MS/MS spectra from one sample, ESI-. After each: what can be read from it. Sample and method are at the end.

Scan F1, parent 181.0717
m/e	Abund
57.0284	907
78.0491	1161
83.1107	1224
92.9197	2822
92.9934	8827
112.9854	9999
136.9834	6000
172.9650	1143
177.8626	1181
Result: Ion formula probably C6H13O6-. Some main peaks are unassigned, so the spectrum may be mixed. The spectrum may be mixed. It comes off at 21 s. CE 35.

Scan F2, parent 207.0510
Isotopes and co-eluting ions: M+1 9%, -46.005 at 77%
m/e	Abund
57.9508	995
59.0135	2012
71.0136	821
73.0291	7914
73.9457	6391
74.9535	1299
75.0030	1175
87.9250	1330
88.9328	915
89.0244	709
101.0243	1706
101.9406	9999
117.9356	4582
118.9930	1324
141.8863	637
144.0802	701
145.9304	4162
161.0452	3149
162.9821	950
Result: The ion is C7H11O7-. Some main peaks are unassigned, so the spectrum may be mixed. It comes off at 22 s. CE 35.

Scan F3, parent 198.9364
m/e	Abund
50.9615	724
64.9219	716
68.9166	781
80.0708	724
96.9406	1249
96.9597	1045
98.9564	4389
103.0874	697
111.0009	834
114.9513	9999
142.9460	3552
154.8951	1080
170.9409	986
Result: Likely inorganic or metal-containing ion. Estimated probability 0.80. It comes off at 22 s. CE 35.

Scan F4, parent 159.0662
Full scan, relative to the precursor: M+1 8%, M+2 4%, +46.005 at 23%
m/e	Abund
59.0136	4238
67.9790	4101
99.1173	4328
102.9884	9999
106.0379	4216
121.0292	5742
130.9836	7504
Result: Ion formula probably C7H11O4-. This scan alone may not settle the call. Some main peaks are unassigned, so the spectrum may be mixed. It comes off at 22 s. CE 35.

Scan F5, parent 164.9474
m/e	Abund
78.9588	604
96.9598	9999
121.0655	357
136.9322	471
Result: Likely inorganic or metal-containing ion. Estimated probability 0.80. The spectrum may be mixed. It comes off at 22 s. CE 35.

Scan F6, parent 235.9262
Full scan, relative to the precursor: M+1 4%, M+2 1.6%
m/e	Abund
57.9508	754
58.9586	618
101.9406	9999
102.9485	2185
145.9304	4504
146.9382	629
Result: Likely inorganic or metal-containing ion. Estimated probability 0.80. It comes off at 23 s. CE 35.

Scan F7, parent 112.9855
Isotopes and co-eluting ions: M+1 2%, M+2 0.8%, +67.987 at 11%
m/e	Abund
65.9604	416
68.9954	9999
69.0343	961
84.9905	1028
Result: [M-H]- of C2HF3O2, probably Trifluoroacetic acid, O=C(O)C(F)(F)F. Estimated probability 0.81. It comes off at 23 s. CE 35.
Peaks:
  68.9954 CF3-
  84.9905 CF3O-
Possible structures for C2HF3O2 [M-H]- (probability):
  Trifluoroacetic acid, O=C(O)C(F)(F)F (0.81)
  none of these (0.19)

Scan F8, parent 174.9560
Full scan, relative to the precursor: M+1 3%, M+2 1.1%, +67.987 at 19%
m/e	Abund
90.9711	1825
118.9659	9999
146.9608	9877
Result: Reads as calcium adduct ion (CaC3H3O6-). Estimated probability 0.89. It comes off at 23 s. CE 35.

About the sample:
Organism or sample type: Homo sapiens
Acquired on: Thermo Fusion Tribrid Orbitrap
Study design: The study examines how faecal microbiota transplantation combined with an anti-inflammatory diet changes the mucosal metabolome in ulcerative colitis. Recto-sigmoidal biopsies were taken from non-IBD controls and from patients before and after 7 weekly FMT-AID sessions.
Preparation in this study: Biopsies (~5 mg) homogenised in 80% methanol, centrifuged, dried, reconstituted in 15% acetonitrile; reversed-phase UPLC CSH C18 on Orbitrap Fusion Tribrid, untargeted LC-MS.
Material: colon biopsy
Treatment: after FMT-AID
Clinical group: ulcerative colitis
Sample metadata: sample source: Biopsy
Dataset: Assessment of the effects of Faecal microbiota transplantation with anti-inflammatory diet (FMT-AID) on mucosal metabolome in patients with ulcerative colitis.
